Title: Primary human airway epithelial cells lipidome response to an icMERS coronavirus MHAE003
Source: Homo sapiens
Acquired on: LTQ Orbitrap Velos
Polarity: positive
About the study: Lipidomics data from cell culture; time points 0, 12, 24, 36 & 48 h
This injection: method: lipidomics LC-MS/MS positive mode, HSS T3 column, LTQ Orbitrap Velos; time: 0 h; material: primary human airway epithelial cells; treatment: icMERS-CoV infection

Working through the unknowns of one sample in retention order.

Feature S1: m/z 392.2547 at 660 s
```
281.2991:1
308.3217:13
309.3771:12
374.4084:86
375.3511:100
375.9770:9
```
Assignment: Tentative composition C21H34N3O4+. A better scan would help confirm this. Some main peaks are unassigned, so the spectrum may be mixed.

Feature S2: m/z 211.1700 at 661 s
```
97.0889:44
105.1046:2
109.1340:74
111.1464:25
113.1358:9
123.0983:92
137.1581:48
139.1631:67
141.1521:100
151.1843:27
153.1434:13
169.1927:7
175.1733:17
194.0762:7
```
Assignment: Composition C13H23O2+; not identified further. A better scan would help confirm this. Some main peaks are unassigned, so the spectrum may be mixed.

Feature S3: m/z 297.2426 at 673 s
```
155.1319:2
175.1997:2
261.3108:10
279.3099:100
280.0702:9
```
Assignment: Tentative composition C18H33O3+. Some main peaks are unassigned, so the spectrum may be mixed.

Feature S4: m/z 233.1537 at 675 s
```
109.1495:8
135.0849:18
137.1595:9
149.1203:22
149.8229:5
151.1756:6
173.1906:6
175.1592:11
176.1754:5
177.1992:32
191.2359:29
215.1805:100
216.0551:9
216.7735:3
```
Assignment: Composition C15H21O2+; not identified further. A better scan would help confirm this. Some main peaks are unassigned, so the spectrum may be mixed.

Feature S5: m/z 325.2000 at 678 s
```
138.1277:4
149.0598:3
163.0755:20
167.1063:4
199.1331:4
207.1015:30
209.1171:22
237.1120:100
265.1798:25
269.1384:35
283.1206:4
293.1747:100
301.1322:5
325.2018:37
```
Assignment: C18H29O5+; most likely C18H28O5 as [M+H]+. No structure assigned.
Annotated peaks: 163.0755 C10H11O2+ loss of C8H18O3; 207.1015 C12H15O3+ loss of C6H14O2; 209.1171 C12H17O3+ loss of C6H12O2; 237.1120 C13H17O4+ loss of C5H12O; 265.1798 C16H25O3+ loss of C2H4O2; 269.1384 C14H21O5+ loss of C4H8; 293.1747 C17H25O4+ loss of CH4O; 325.2018 C18H29O5+ precursor

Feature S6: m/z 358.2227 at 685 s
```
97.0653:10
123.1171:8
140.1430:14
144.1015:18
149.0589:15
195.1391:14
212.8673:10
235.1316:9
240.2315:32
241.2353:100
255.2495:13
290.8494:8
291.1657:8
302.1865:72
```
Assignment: Fragments with one fitting formula: 140.1430 C9H18N+, 123.1171 C9H15+.

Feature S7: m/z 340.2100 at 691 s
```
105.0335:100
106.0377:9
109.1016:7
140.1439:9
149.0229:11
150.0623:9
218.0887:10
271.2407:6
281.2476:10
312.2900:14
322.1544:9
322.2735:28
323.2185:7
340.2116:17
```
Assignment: Fragments with one fitting formula: 140.1439 C9H18N+, 109.1016 C8H13+.

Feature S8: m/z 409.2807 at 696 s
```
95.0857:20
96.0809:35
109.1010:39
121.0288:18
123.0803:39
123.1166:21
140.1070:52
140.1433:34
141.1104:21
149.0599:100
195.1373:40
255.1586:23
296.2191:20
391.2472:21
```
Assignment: Fragments with one fitting formula: 140.1433 C9H18N+, 123.1166 C9H15+, 109.1010 C8H13+, 96.0809 C6H10N+, 95.0857 C7H11+. Candidate ion formulas, none certain: C21H37N4O4+, score 0.16.

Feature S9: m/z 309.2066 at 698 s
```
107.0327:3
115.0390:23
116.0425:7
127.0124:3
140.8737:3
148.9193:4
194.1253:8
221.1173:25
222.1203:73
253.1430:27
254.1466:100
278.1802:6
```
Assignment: Tentative composition C18H29O4+. A better scan would help confirm this. Some main peaks are unassigned, so the spectrum may be mixed.

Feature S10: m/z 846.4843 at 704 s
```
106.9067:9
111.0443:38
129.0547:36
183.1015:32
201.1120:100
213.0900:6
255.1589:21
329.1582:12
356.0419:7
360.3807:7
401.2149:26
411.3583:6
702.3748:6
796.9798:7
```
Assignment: Tentative composition C42H72NO16+.
Annotated peaks: 111.0443 C6H7O2+; 129.0547 C6H9O3+; 183.1015 C10H15O3+; 201.1120 C10H17O4+; 213.0900 C14H13O2+; 255.1589 C14H23O4+; 329.1582 C16H25O7+; 356.0419 C17H10NO8+; 401.2149 C20H33O8+; 702.3748 C34H56NO14+ loss of C8H16O2

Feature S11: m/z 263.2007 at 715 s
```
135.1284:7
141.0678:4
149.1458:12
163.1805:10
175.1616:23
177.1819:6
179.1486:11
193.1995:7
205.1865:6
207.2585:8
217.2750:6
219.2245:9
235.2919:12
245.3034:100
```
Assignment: Tentative composition C17H27O2+. A better scan would help confirm this. Some main peaks are unassigned, so the spectrum may be mixed.

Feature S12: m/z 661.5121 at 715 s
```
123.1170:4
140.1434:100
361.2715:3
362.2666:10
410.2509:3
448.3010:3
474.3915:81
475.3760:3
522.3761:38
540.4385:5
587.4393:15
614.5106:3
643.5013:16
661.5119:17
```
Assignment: Likely inorganic or metal-containing ion. A better scan would help confirm this.

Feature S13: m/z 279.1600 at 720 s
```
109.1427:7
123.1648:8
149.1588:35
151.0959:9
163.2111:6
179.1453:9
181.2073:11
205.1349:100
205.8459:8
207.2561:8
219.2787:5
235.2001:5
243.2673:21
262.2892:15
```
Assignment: Composition C16H23O4+; not identified further. A better scan would help confirm this. Some main peaks are unassigned, so the spectrum may be mixed.

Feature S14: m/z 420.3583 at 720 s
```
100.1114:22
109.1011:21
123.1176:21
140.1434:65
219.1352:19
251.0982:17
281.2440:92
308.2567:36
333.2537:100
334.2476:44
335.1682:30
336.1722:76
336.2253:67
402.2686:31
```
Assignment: Fragments with one fitting formula: 140.1434 C9H18N+, 123.1176 C9H15+, 109.1011 C8H13+, 100.1114 C6H14N+.

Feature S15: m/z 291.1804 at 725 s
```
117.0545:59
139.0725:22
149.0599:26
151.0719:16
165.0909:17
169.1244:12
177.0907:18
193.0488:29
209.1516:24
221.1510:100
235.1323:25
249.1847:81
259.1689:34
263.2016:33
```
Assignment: Fragments with one fitting formula: 117.0545 C5H9O3+. Candidate ion formulas, none certain: C15H23N4O2+, score 0.12.
